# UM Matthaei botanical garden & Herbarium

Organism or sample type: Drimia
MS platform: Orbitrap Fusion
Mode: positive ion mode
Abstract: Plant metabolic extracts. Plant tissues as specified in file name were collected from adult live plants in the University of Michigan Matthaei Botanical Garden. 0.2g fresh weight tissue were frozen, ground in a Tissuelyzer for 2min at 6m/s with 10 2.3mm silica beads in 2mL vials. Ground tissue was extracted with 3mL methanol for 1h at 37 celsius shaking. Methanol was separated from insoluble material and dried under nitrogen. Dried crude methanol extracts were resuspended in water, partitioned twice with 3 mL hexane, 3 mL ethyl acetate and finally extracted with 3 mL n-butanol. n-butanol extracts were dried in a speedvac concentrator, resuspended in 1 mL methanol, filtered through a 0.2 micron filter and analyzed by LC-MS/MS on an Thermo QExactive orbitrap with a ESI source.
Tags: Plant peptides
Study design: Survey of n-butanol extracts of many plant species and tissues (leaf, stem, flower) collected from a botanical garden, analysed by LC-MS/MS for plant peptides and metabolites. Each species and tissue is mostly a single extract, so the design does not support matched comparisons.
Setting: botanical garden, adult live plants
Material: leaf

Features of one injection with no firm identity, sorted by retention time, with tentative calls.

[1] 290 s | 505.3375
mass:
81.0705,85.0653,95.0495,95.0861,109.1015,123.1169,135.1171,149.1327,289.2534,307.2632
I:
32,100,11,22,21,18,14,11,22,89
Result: Ion formula probably C26H49O9+. This ion alone may not settle the call.
Fragment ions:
307.2632: C20H35O2+ (loss of C6H14O7)
149.1327: C11H17+
135.1171: C10H15+
123.1169: C9H15+
109.1015: C8H13+
95.0861: C7H11+
95.0495: C6H7O+
85.0653: C5H9O+
81.0705: C6H9+

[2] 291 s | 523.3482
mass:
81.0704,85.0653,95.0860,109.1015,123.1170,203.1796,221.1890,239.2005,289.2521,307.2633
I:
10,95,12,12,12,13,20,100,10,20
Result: Small ions: 123.1170 C9H15+, 109.1015 C8H13+, 95.0860 C7H11+, 85.0653 C5H9O+, 81.0704 C6H9+. Tentative formulas, best first: C27H47N4O6+ (score 0.11, explains 94%). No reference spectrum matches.

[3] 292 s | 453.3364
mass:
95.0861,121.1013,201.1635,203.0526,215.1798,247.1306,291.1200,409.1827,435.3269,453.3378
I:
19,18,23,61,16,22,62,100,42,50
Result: Composition C30H45O3+; not identified further.
